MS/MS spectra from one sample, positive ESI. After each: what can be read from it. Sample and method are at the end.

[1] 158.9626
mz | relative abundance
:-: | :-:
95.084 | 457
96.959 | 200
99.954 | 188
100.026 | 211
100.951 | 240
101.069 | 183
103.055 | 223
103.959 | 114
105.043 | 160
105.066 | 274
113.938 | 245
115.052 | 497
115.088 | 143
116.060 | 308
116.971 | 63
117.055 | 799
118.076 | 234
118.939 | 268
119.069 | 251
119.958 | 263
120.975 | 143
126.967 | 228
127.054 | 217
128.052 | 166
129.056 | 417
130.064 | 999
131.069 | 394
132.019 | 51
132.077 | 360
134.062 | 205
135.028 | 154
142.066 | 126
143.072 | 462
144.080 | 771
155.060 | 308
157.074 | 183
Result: Formula: undetermined. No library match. Retention time: 94 s.

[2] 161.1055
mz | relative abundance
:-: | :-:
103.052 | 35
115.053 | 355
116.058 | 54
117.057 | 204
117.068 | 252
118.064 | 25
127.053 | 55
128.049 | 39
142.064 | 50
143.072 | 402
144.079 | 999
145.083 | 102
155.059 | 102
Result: [M+H]+ of C10H12N2, probably Tryptamine, NCCc1c[nH]c2ccccc12. Likely class: Indoles and derivatives. This scan alone may not settle the call. Estimated probability 0.74. Retention time: 148 s.
Peak formulas, by exact mass: m/z 115.053 C9H7+ (CH6N2 lost) | m/z 117.068 C9H9+ (CH4N2 lost) | m/z 144.079 C10H10N+ (NH3 lost)
Candidates for C10H12N2 [M+H]+, with the chance of each: Tryptamine, NCCc1c[nH]c2ccccc12, p=0.74 | other, p=0.26

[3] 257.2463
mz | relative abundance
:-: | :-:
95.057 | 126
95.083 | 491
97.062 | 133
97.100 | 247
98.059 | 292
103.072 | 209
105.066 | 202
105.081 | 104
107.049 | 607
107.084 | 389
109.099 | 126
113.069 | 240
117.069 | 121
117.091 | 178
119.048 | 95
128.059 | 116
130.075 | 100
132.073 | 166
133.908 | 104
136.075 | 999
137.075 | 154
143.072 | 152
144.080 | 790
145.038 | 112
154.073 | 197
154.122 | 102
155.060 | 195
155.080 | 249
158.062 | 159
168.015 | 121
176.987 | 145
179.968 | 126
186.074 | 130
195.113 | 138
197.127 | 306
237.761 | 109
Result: Tentative composition C16H33O2+. This spectrum alone may not be enough to confirm it. Some main peaks are unassigned, so the spectrum may be mixed. Retention time: 153 s.

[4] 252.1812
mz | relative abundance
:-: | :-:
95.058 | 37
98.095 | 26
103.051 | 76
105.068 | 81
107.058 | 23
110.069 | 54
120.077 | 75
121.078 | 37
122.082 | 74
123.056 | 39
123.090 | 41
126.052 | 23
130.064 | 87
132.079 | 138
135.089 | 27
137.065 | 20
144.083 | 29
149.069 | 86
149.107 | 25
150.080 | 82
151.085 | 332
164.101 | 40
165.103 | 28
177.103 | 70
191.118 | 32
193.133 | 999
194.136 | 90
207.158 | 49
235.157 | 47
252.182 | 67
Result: Formula: undetermined. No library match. Retention time: 223 s.

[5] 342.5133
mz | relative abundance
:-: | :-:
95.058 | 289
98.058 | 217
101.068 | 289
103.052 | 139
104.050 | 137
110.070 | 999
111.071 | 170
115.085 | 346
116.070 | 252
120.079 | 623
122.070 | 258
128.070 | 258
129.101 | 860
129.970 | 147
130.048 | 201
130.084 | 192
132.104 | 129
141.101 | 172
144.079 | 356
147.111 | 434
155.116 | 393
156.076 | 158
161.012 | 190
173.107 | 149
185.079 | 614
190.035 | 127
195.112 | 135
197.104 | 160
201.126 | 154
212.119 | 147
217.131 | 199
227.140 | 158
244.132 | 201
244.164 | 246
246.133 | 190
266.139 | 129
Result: Small ions: 116.070 C5H10NO2+, 115.085 C5H11N2O+. Formula: undetermined. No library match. Retention time: 227 s.

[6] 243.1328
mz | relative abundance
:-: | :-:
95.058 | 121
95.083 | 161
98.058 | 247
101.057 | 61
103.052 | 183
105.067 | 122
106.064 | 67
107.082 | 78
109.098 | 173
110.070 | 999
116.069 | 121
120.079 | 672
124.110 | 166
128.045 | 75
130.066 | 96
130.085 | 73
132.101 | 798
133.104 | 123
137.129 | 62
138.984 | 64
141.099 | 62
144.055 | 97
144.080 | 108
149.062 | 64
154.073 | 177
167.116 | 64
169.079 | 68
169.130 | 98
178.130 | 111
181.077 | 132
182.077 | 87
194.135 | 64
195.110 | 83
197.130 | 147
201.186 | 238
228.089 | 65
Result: C11H19N2O4+; most likely C11H18N2O4 as [M+H]+. No structure assigned. This scan alone may not settle the call. Estimated probability 0.81. Retention time: 232 s.
Peak formulas, by exact mass: m/z 95.058 C5H7N2+ | m/z 95.083 C7H11+ | m/z 98.058 C5H8NO+ | m/z 103.052 C8H7+ | m/z 105.067 C8H9+ | m/z 106.064 C7H8N+ | m/z 107.082 C3H11N2O2+ | m/z 109.098 C8H13+ | m/z 116.069 C5H10NO2+ | m/z 120.079 C8H10N+ | m/z 124.110 C8H14N+ | m/z 130.066 C9H8N+ | m/z 130.085 C6H12NO2+ | m/z 132.101 C6H14NO2+ | m/z 137.129 C10H17+ | m/z 144.080 C10H10N+ (CH9NO4 lost) | m/z 167.116 C9H15N2O+ (C2H4O3 lost) | m/z 169.130 C9H17N2O+ (C2H2O3 lost) | m/z 195.110 C10H15N2O2+ (CH4O2 lost)
Candidates for C11H18N2O4 [M+H]+, with the chance of each: Pyroglutamylleucine, CC(C)CC(NC(=O)C1CCC(=O)N1)C(=O)O, p=0.10 | CC(C)CC1NC(=O)C(CCC(=O)O)NC1=O, p=0.04 | other, p=0.86

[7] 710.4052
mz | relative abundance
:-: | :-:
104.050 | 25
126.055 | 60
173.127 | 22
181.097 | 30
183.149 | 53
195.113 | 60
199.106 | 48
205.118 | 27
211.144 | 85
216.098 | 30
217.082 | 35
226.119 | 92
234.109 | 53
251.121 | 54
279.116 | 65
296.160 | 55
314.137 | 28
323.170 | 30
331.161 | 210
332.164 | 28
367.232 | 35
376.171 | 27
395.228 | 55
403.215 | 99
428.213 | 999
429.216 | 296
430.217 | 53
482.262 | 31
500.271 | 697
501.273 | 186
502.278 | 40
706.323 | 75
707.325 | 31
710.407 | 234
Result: Tentative composition C33H56N7O10+. Estimated probability 0.60. Retention time: 245 s.
Peak formulas, by exact mass: m/z 126.055 C6H8NO2+ | m/z 183.149 C10H19N2O+ | m/z 195.113 C10H15N2O2+ | m/z 199.106 C9H15N2O3+ | m/z 710.407 precursor

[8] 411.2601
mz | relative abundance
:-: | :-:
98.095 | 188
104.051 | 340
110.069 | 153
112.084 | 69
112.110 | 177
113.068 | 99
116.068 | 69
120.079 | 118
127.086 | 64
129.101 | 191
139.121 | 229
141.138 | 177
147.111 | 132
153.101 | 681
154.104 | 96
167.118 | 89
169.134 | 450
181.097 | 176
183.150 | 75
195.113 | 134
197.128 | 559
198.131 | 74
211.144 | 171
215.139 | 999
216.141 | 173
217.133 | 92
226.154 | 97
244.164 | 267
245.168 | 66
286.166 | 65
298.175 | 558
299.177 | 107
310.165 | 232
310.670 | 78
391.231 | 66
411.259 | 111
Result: Tentative composition C20H35N4O5+. Estimated probability 0.77. Retention time: 253 s.
Peak formulas, by exact mass: m/z 98.095 C6H12N+ | m/z 110.069 C5H8N3+ | m/z 112.084 C5H10N3+ | m/z 112.110 C7H14N+ | m/z 120.079 C8H10N+ | m/z 127.086 C6H11N2O+ | m/z 129.101 C6H13N2O+ | m/z 139.121 C8H15N2+ | m/z 141.138 C8H17N2+ | m/z 147.111 C6H15N2O2+ | m/z 153.101 C8H13N2O+ | m/z 167.118 C9H15N2O+ | m/z 169.134 C9H17N2O+ | m/z 181.097 C9H13N2O2+ | m/z 195.113 C10H15N2O2+ | m/z 197.128 C10H17N2O2+ | m/z 215.139 C10H19N2O3+ | m/z 217.133 C13H17N2O+ | m/z 226.154 C11H20N3O2+ | m/z 244.164 C11H22N3O3+ | m/z 411.259 precursor

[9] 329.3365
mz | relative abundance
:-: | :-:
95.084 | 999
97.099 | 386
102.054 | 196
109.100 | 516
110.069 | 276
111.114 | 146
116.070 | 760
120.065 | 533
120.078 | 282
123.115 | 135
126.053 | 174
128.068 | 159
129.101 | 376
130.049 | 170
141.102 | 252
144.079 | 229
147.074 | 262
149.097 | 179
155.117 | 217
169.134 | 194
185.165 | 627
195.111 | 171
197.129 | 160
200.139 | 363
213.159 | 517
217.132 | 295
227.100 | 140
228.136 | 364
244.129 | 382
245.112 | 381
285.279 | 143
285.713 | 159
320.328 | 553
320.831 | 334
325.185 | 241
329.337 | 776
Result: Small ions: 116.070 C5H10NO2+, 102.054 C4H8NO2+, 97.099 C7H13+. Formula: undetermined. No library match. Retention time: 279 s.

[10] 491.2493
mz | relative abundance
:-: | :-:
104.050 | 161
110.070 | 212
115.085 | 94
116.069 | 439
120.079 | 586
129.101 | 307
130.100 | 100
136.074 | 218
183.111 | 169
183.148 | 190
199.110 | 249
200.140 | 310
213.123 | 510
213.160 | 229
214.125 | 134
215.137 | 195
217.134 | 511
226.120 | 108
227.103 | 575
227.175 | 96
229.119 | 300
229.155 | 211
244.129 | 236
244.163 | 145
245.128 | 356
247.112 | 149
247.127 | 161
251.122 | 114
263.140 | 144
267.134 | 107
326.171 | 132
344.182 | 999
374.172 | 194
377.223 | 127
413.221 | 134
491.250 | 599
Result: C24H35N4O7+; most likely C24H34N4O7 as [M+H]+. No structure assigned. Likely class: Polypeptides. This scan alone may not settle the call. Estimated probability 0.84. Retention time: 289 s.
Peak formulas, by exact mass: m/z 104.050 C7H6N+ | m/z 110.070 C5H8N3+ | m/z 115.085 C5H11N2O+ | m/z 116.069 C5H10NO2+ | m/z 120.079 C8H10N+ | m/z 129.101 C6H13N2O+ | m/z 136.074 C8H10NO+ | m/z 183.111 C9H15N2O2+ | m/z 183.148 C10H19N2O+ | m/z 199.110 C14H15O+ | m/z 213.123 C10H17N2O3+ | m/z 213.160 C16H21+ | m/z 215.137 C10H19N2O3+ | m/z 217.134 C13H17N2O+ | m/z 226.120 C15H16NO+ | m/z 227.175 C12H23N2O2+ | m/z 229.119 C15H17O2+ | m/z 244.163 C11H22N3O3+ | m/z 247.112 C18H15O+ | m/z 247.127 C10H19N2O5+ | m/z 251.122 C9H19N2O6+ | m/z 263.140 C19H19O+ | m/z 413.221 C20H33N2O7+ (C4H2N2 lost) | m/z 491.250 precursor
Candidates for C24H34N4O7 [M+H]+, with the chance of each: CC(C)C(NC(=O)C(CCC(=O)O)NC(=O)C1CCCN1C(=O)C(N)Cc1ccccc1)C(=O)O (in silico), p=0.18 | other, p=0.82

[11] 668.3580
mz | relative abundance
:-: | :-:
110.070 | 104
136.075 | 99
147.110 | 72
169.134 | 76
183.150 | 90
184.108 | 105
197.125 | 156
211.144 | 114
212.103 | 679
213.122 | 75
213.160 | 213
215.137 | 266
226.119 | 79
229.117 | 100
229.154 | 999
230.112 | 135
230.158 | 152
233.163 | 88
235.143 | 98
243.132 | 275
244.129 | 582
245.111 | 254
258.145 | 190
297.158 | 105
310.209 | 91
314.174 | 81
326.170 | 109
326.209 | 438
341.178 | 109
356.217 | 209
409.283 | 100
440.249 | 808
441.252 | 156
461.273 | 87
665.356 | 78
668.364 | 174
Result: C30H50N7O10+; most likely C30H49N7O10 as [M+H]+. No structure assigned. This scan alone may not settle the call. Estimated probability 0.87. Retention time: 292 s.
Peak formulas, by exact mass: m/z 110.070 C5H8N3+ | m/z 136.075 C8H10NO+ | m/z 213.122 C10H17N2O3+ | m/z 215.137 C10H19N2O3+ | m/z 233.163 C14H21N2O+ | m/z 235.143 C13H19N2O2+

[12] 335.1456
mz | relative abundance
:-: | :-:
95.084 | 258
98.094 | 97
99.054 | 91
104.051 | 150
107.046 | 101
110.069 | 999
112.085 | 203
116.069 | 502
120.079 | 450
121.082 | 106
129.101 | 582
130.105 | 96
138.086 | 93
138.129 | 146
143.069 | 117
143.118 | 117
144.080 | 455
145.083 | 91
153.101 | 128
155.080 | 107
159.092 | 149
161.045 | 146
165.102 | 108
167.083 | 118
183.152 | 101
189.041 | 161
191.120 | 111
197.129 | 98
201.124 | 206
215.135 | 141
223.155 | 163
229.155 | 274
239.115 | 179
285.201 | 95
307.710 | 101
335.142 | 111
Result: Mass differences fit C6H12O6 to 155.080. Small ions: 116.069 C5H10NO2+. Formula: undetermined. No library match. Retention time: 297 s.

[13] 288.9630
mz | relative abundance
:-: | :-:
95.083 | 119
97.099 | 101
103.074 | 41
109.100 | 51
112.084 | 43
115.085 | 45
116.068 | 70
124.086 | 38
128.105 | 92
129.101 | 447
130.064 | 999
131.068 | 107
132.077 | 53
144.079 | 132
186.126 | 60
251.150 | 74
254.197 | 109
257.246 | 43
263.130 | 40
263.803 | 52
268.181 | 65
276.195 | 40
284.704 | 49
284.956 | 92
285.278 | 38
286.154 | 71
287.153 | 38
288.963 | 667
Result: Formula: undetermined. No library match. Retention time: 302 s.

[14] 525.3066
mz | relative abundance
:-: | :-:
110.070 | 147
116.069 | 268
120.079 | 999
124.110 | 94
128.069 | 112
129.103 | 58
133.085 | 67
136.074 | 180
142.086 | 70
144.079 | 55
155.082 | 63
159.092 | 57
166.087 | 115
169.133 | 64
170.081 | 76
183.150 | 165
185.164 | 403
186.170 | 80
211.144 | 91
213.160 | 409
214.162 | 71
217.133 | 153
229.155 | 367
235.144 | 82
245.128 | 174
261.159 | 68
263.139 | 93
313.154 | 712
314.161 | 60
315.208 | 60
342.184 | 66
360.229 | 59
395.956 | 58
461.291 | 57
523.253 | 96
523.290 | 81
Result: Tentative composition C24H41N6O7+. This spectrum alone may not be enough to confirm it. Estimated probability 0.55. Retention time: 369 s.
Peak formulas, by exact mass: m/z 110.070 C5H8N3+ | m/z 116.069 C5H10NO2+ | m/z 120.079 C8H10N+ | m/z 124.110 C8H14N+ | m/z 128.069 C6H10NO2+ | m/z 129.103 C6H13N2O+ | m/z 136.074 C8H10NO+ | m/z 142.086 C7H12NO2+ | m/z 144.079 C10H10N+ | m/z 155.082 C7H11N2O2+ | m/z 159.092 C10H11N2+ | m/z 169.133 C9H17N2O+ | m/z 170.081 C8H12NO3+ | m/z 185.164 C10H21N2O+ | m/z 211.144 C11H19N2O2+ | m/z 217.133 C13H17N2O+
Candidates for C24H40N6O7 [M+H]+, with the chance of each: CC(C)C(NC(=O)C1CCCN1C(=O)CNC(=O)C(NC(=O)C1CCCN1C(=O)CN)C(C)C)C(=O)O (in silico), p=0.10 | other, p=0.90

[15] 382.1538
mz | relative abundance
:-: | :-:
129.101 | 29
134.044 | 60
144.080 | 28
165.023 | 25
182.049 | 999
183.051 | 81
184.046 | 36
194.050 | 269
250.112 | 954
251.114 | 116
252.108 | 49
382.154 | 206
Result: [M+H]+ of C16H23N5O4S, probably CSc1nc(NCC=C(C)C)c2ncn(C3OC(CO)C(O)C3O)c2n1. Likely class: Purine nucleosides. Estimated probability 0.74. Retention time: 406 s.
Peak formulas, by exact mass: m/z 250.112 C11H16N5S+ (piece *n1cnc2c(NCC=C(C)C)nc(SC)nc21) | m/z 382.154 precursor
Candidates for C16H23N5O4S [M+H]+, with the chance of each: CSc1nc(NCC=C(C)C)c2ncn(C3OC(CO)C(O)C3O)c2n1, p=0.74 | other, p=0.26

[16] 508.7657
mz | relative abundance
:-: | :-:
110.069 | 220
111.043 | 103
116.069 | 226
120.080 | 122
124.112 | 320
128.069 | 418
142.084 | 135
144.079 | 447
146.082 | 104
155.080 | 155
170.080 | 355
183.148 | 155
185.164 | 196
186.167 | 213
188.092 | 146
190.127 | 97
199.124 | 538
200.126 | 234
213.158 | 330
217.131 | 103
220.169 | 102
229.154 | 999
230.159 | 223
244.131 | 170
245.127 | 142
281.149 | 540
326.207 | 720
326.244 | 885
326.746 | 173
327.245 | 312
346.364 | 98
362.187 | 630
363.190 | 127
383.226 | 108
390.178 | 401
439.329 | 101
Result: Small ions: 124.112 C8H14N+, 116.069 C5H10NO2+. Formula: undetermined. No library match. Retention time: 412 s.

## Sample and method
Organism: Xenorhabdus
MS platform: impact
Preparation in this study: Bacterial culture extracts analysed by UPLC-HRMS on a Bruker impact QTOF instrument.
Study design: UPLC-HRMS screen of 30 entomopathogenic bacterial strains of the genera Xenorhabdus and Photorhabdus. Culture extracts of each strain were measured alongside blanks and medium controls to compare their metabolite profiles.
Title: Xenorhabdus Photorhabdus GoetheUni
Keywords: Xenorhabdus, Photorhabus
